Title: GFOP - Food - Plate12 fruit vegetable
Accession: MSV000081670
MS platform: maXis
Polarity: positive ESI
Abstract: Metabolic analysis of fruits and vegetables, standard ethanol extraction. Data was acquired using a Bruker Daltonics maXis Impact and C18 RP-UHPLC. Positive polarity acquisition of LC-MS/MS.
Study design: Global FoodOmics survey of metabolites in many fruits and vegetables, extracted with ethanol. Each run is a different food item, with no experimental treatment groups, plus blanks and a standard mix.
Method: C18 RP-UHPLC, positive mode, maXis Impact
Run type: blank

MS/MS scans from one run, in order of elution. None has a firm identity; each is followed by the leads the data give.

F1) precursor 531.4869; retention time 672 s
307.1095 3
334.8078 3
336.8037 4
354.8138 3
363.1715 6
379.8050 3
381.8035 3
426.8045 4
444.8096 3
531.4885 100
Ion formula C32H64N2NaO2+; adduct and structure open. This ion alone may not settle the call.

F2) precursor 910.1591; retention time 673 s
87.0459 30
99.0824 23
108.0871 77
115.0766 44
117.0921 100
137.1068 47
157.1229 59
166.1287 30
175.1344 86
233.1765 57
By mass alone: 157.1229 C9H17O2+, 137.1068 C8H13N2+. No formula scored well. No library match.

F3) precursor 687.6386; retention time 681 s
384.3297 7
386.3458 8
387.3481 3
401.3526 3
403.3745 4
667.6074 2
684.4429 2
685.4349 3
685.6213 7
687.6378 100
Ion formula C42H84N2NaO3+; adduct and structure open. This ion alone may not settle the call.
